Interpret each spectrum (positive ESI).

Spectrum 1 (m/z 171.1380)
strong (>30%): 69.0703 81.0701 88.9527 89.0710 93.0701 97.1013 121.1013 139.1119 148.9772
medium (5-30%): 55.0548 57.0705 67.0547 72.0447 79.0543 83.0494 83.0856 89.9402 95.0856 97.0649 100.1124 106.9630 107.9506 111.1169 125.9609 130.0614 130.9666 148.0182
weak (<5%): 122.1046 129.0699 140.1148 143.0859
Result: C10H19O2+; most likely C10H18O2 as [M+H]+. No structure assigned. Confidence 0.90. Retention 181 s.
Peak assignments: 139.1119 C9H15O+ (loss of CH4O); 121.1013 C9H13+ (loss of CH6O2); 111.1169 C8H15+ (loss of C2H4O2); 97.1013 C7H13+ (loss of C3H6O2); 97.0649 C6H9O+ (loss of C4H10O); 95.0856 C7H11+ (loss of C3H8O2); 93.0701 C7H9+ (loss of C3H10O2); 83.0856 C6H11+ (loss of C4H8O2); 83.0494 C5H7O+ (loss of C5H12O); 81.0701 C6H9+ (loss of C4H10O2); 79.0543 C6H7+ (loss of C4H12O2); 69.0703 C5H9+; 67.0547 C5H7+; 57.0705 C4H9+; 55.0548 C4H7+

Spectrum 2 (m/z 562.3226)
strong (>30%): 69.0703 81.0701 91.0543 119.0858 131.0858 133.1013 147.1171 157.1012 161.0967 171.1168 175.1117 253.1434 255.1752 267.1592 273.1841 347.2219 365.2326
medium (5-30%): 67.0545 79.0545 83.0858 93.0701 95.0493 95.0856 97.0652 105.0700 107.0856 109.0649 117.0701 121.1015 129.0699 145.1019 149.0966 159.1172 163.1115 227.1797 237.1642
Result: C27H48NO11+; most likely C27H44O11 as [M+NH4]+. No structure assigned. A better scan would help confirm this. Confidence 0.91. Retention 182 s.
Peak assignments: 365.2326 C21H33O5+; 273.1841 C18H25O2+; 267.1592 C15H23O4+; 255.1752 C18H23O+; 253.1434 C14H21O4+; 237.1642 C18H21+; 227.1797 C17H23+; 175.1117 C12H15O+; 171.1168 C13H15+; 163.1115 C11H15O+; 161.0967 C11H13O+; 159.1172 C12H15+; 157.1012 C12H13+; 149.0966 C10H13O+; 147.1171 C11H15+; 145.1019 C11H13+; 133.1013 C10H13+; 131.0858 C10H11+; 129.0699 C10H9+; 121.1015 C9H13+; 119.0858 C9H11+; 117.0701 C9H9+; 109.0649 C7H9O+; 107.0856 C8H11+; 105.0700 C8H9+; 97.0652 C6H9O+; 95.0856 C7H11+; 95.0493 C6H7O+; 93.0701 C7H9+; 91.0543 C7H7+; 83.0858 C6H11+; 81.0701 C6H9+; 79.0545 C6H7+; 69.0703 C5H9+; 67.0545 C5H7+

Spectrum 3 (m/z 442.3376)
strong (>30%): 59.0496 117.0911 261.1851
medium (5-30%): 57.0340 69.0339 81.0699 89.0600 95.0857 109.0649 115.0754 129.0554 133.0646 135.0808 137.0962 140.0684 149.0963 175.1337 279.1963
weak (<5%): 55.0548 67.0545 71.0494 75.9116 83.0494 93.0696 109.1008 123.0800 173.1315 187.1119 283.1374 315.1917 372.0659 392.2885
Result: [M+NH4]+ of C21H44O8, probably PPG (7), CC(O)COC(C)COC(C)COC(C)COC(C)COC(C)COC(C)CO. Confidence 0.82. Retention 182 s.
Peak assignments: 175.1337 C9H19O3+; 149.0963 C10H13O+; 137.0962 C9H13O+; 135.0808 C9H11O+; 133.0646 C9H9O+; 129.0554 C6H9O3+; 123.0800 C8H11O+; 117.0911 C6H13O2+; 115.0754 C6H11O2+; 109.1008 C8H13+; 109.0649 C7H9O+; 95.0857 C7H11+; 89.0600 C4H9O2+ (piece *COC(C)CO); 83.0494 C5H7O+; 81.0699 C6H9+; 71.0494 C4H7O+; 69.0339 C4H5O+; 59.0496 C3H7O+; 57.0340 C3H5O+
Chance of each structure for C21H44O8 [M+NH4]+: PPG (7), CC(O)COC(C)COC(C)COC(C)COC(C)COC(C)COC(C)CO, p=82%; none of these, p=18%

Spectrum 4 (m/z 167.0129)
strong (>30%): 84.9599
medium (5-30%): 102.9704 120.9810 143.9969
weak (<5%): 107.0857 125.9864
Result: Likely inorganic or metal-containing ion. Confidence 0.80. Retention 183 s.

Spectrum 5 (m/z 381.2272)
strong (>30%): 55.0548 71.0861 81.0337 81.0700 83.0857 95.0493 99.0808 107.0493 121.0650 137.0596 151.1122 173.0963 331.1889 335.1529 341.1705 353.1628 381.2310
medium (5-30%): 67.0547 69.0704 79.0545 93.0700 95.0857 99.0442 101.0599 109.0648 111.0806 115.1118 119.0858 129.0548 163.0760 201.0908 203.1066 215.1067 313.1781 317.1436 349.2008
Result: The ion is C21H33O6+. A better scan would help confirm this. Confidence 0.95. Retention 183 s.
Peak assignments: 381.2310 precursor; 349.2008 C20H29O5+ (loss of CH4O); 331.1889 C20H27O4+ (loss of CH6O2); 313.1781 C20H25O3+ (loss of CH8O3); 203.1066 C13H15O2+; 201.0908 C13H13O2+; 173.0963 C12H13O+; 163.0760 C10H11O2+; 151.1122 C10H15O+; 137.0596 C8H9O2+; 129.0548 C6H9O3+; 121.0650 C8H9O+; 119.0858 C9H11+; 115.1118 C7H15O+; 111.0806 C7H11O+; 109.0648 C7H9O+; 107.0493 C7H7O+; 101.0599 C5H9O2+; 99.0808 C6H11O+; 99.0442 C5H7O2+; 95.0857 C7H11+; 95.0493 C6H7O+; 93.0700 C7H9+; 83.0857 C6H11+; 81.0700 C6H9+; 81.0337 C5H5O+; 79.0545 C6H7+; 71.0861 C5H11+; 69.0704 C5H9+; 67.0547 C5H7+; 55.0548 C4H7+

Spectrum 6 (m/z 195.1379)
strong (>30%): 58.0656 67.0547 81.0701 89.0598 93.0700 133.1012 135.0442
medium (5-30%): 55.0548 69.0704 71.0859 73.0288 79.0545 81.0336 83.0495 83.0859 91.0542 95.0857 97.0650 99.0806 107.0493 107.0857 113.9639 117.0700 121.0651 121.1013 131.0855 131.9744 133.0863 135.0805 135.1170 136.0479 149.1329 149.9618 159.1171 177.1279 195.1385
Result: The ion is C12H19O2+. Confidence 1.00. Retention 184 s.
Peak assignments: 195.1385 precursor; 177.1279 C12H17O+ (loss of H2O); 159.1171 C12H15+ (loss of 2 H2O); 149.1329 C11H17+ (loss of CH2O2); 135.1170 C10H15+ (loss of C2H4O2); 135.0805 C9H11O+ (loss of C3H8O); 133.1012 C10H13+ (loss of C2H6O2); 131.0855 C10H11+ (loss of C2H8O2); 121.1013 C9H13+ (loss of C3H6O2); 121.0651 C8H9O+ (loss of C4H10O); 117.0700 C9H9+ (loss of C3H10O2); 107.0857 C8H11+ (loss of C4H8O2); 107.0493 C7H7O+ (loss of C5H12O); 99.0806 C6H11O+ (loss of C6H8O); 97.0650 C6H9O+ (loss of C6H10O); 95.0857 C7H11+; 93.0700 C7H9+; 91.0542 C7H7+; 83.0859 C6H11+; 83.0495 C5H7O+; 81.0701 C6H9+; 81.0336 C5H5O+; 79.0545 C6H7+; 73.0288 C3H5O2+; 71.0859 C5H11+; 69.0704 C5H9+; 67.0547 C5H7+; 55.0548 C4H7+

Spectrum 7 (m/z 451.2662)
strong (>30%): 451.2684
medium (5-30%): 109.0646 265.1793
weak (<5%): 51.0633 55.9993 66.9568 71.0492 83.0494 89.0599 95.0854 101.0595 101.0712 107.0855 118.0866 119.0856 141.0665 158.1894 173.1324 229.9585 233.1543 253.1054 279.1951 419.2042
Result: Tentative composition C25H39O7+. A better scan would help confirm this. Confidence 0.68. Retention 187 s.
Peak assignments: 451.2684 precursor; 279.1951 C17H27O3+; 265.1793 C16H25O3+; 233.1543 C15H21O2+; 173.1324 C13H17+; 119.0856 C9H11+; 109.0646 C7H9O+; 107.0855 C8H11+; 101.0595 C5H9O2+; 95.0854 C7H11+; 83.0494 C5H7O+; 71.0492 C4H7O+

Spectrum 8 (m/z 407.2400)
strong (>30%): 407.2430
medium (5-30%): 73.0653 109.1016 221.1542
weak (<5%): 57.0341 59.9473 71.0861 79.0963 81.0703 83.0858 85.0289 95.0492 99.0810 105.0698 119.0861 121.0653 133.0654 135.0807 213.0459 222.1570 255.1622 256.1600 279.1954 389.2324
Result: Tentative composition C21H36NaO6+. A better scan would help confirm this. Confidence 0.86. Retention 187 s.
Peak assignments: 407.2430 precursor; 389.2324 C21H34NaO5+ (loss of H2O); 279.1954 C17H27O3+; 221.1542 C14H21O2+; 135.0807 C9H11O+; 133.0654 C9H9O+; 121.0653 C8H9O+; 119.0861 C9H11+; 109.1016 C8H13+; 105.0698 C8H9+; 99.0810 C6H11O+; 95.0492 C6H7O+; 85.0289 C4H5O2+; 83.0858 C6H11+; 81.0703 C6H9+; 73.0653 C4H9O+; 71.0861 C5H11+; 57.0341 C3H5O+

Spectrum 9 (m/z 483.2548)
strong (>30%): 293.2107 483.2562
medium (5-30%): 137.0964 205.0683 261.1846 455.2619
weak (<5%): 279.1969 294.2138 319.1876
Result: Tentative composition C23H40NaO9+. This ion alone may not settle the call. Confidence 0.65. Retention 188 s.
Peak assignments: 483.2562 precursor; 455.2619 C22H40NaO8+ (loss of CO); 279.1969 C17H27O3+; 261.1846 C17H25O2+; 205.0683 C6H14NaO6+; 137.0964 C9H13O+

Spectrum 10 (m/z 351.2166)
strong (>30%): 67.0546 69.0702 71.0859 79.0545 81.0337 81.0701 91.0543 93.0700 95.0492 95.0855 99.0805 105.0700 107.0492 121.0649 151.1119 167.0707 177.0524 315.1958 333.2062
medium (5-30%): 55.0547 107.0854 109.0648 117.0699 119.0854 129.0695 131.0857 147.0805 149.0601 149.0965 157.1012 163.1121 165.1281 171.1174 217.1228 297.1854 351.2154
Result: C20H31O5+; most likely C20H30O5 as [M+H]+. No structure assigned. Confidence 0.74. Retention 188 s.
Peak assignments: 351.2154 precursor; 333.2062 C20H29O4+ (loss of H2O); 315.1958 C20H27O3+ (loss of 2 H2O); 297.1854 C20H25O2+ (loss of 3 H2O); 217.1228 C14H17O2+; 171.1174 C13H15+; 167.0707 C9H11O3+; 165.1281 C11H17O+; 163.1121 C11H15O+; 157.1012 C12H13+; 151.1119 C10H15O+; 149.0965 C10H13O+; 149.0601 C9H9O2+; 147.0805 C10H11O+; 131.0857 C10H11+; 129.0695 C10H9+; 121.0649 C8H9O+; 119.0854 C9H11+; 117.0699 C9H9+; 109.0648 C7H9O+; 107.0854 C8H11+; 107.0492 C7H7O+; 105.0700 C8H9+; 99.0805 C6H11O+; 95.0855 C7H11+; 95.0492 C6H7O+; 93.0700 C7H9+; 91.0543 C7H7+; 81.0701 C6H9+; 81.0337 C5H5O+; 79.0545 C6H7+; 71.0859 C5H11+; 69.0702 C5H9+; 67.0546 C5H7+; 55.0547 C4H7+

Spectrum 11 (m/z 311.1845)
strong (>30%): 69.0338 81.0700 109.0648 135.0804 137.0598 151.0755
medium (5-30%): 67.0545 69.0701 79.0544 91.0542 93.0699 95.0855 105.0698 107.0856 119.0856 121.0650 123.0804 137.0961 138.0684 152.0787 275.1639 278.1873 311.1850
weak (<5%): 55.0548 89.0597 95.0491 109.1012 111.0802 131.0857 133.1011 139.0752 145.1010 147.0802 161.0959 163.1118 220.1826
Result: C17H27O5+; most likely C17H26O5 as [M+H]+. No structure assigned. Confidence 0.82. Retention 188 s.
Peak assignments: 311.1850 precursor; 275.1639 C17H23O3+ (loss of 2 H2O); 163.1118 C11H15O+; 161.0959 C11H13O+; 151.0755 C9H11O2+; 147.0802 C10H11O+; 145.1010 C11H13+; 139.0752 C8H11O2+; 137.0961 C9H13O+; 137.0598 C8H9O2+; 135.0804 C9H11O+; 133.1011 C10H13+; 131.0857 C10H11+; 123.0804 C8H11O+; 121.0650 C8H9O+; 119.0856 C9H11+; 111.0802 C7H11O+; 109.1012 C8H13+; 109.0648 C7H9O+; 107.0856 C8H11+; 105.0698 C8H9+; 95.0855 C7H11+; 95.0491 C6H7O+; 93.0699 C7H9+; 91.0542 C7H7+; 81.0700 C6H9+; 79.0544 C6H7+; 69.0701 C5H9+; 69.0338 C4H5O+; 67.0545 C5H7+; 55.0548 C4H7+

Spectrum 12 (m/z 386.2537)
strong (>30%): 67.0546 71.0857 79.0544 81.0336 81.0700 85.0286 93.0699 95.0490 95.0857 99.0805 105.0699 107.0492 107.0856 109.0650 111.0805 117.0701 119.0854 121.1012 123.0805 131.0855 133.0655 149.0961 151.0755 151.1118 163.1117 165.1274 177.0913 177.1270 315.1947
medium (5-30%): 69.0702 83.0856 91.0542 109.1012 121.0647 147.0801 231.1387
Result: Tentative composition C20H36NO6+. Confidence 0.86. Retention 189 s.
Peak assignments: 315.1947 C20H27O3+ (loss of H9NO3); 177.1270 C12H17O+; 177.0913 C11H13O2+; 165.1274 C11H17O+; 163.1117 C11H15O+; 151.1118 C10H15O+; 151.0755 C9H11O2+; 149.0961 C10H13O+; 147.0801 C10H11O+; 133.0655 C9H9O+; 131.0855 C10H11+; 123.0805 C8H11O+; 121.1012 C9H13+; 121.0647 C8H9O+; 119.0854 C9H11+; 117.0701 C9H9+; 111.0805 C7H11O+; 109.1012 C8H13+; 109.0650 C7H9O+; 107.0856 C8H11+; 107.0492 C7H7O+; 105.0699 C8H9+; 99.0805 C6H11O+; 95.0857 C7H11+; 95.0490 C6H7O+; 93.0699 C7H9+; 91.0542 C7H7+; 85.0286 C4H5O2+; 83.0856 C6H11+; 81.0700 C6H9+; 81.0336 C5H5O+; 79.0544 C6H7+; 71.0857 C5H11+; 69.0702 C5H9+; 67.0546 C5H7+

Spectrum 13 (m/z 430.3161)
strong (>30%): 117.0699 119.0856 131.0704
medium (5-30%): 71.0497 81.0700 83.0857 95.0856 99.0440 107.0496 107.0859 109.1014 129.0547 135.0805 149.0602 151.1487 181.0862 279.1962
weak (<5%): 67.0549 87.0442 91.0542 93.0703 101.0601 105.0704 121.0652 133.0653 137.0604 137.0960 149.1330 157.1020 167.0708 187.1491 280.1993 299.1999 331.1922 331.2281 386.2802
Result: C23H44NO6+; most likely C23H40O6 as [M+NH4]+. No structure assigned. A better scan would help confirm this. Confidence 0.81. Retention 189 s.
Peak assignments: 299.1999 C20H27O2+; 181.0862 C10H13O3+; 151.1487 C11H19+; 149.0602 C9H9O2+; 135.0805 C9H11O+; 133.0653 C9H9O+; 131.0704 C6H11O3+; 129.0547 C6H9O3+; 119.0856 C9H11+; 117.0699 C9H9+; 109.1014 C8H13+; 107.0859 C8H11+; 107.0496 C7H7O+; 101.0601 C5H9O2+; 99.0440 C5H7O2+; 95.0856 C7H11+; 83.0857 C6H11+; 81.0700 C6H9+; 71.0497 C4H7O+

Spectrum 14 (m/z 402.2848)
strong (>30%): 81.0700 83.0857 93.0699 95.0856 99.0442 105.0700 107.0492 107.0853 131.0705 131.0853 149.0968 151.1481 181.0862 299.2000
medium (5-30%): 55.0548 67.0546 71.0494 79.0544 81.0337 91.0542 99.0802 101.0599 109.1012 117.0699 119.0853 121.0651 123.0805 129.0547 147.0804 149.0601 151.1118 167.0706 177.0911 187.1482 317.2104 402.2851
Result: Tentative composition C21H40NO6+. Confidence 0.69. Retention 190 s.
Peak assignments: 402.2851 precursor; 317.2104 C20H29O3+ (loss of CH11NO3); 299.2000 C20H27O2+; 187.1482 C14H19+; 181.0862 C10H13O3+; 177.0911 C11H13O2+; 167.0706 C9H11O3+; 151.1481 C11H19+; 151.1118 C10H15O+; 149.0968 C10H13O+; 149.0601 C9H9O2+; 147.0804 C10H11O+; 131.0853 C10H11+; 131.0705 C6H11O3+; 129.0547 C6H9O3+; 123.0805 C8H11O+; 121.0651 C8H9O+; 119.0853 C9H11+; 117.0699 C9H9+; 109.1012 C8H13+; 107.0853 C8H11+; 107.0492 C7H7O+; 105.0700 C8H9+; 101.0599 C5H9O2+; 99.0802 C6H11O+; 99.0442 C5H7O2+; 95.0856 C7H11+; 93.0699 C7H9+; 91.0542 C7H7+; 83.0857 C6H11+; 81.0700 C6H9+; 81.0337 C5H5O+; 79.0544 C6H7+; 71.0494 C4H7O+; 67.0546 C5H7+; 55.0548 C4H7+

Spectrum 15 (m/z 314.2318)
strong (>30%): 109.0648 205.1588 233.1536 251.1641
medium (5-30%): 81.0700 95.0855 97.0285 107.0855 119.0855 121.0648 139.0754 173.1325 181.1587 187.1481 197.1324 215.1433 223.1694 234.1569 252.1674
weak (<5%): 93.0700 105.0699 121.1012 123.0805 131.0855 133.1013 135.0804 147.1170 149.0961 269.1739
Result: C17H32NO4+; most likely C17H28O4 as [M+NH4]+. No structure assigned. Confidence 0.76. Retention 190 s.
Peak assignments: 251.1641 C15H23O3+ (loss of C2H9NO); 233.1536 C15H21O2+ (loss of C2H11NO2); 223.1694 C14H23O2+ (loss of C3H9NO2); 215.1433 C15H19O+ (loss of C2H13NO3); 205.1588 C14H21O+; 197.1324 C15H17+; 187.1481 C14H19+; 181.1587 C12H21O+; 139.0754 C8H11O2+; 133.1013 C10H13+; 123.0805 C8H11O+; 121.0648 C8H9O+; 119.0855 C9H11+; 109.0648 C7H9O+; 107.0855 C8H11+; 105.0699 C8H9+; 97.0285 C5H5O2+; 95.0855 C7H11+; 93.0700 C7H9+; 81.0700 C6H9+

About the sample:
Source given for the study: environmental samples
Mass spectrometer: Q Exactive
Study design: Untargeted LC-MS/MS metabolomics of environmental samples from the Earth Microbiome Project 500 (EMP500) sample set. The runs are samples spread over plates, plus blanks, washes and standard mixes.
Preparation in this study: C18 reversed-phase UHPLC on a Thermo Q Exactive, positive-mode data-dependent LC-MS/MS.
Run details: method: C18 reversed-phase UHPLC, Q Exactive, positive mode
Project: EMP 500 Metabolomics
Accession: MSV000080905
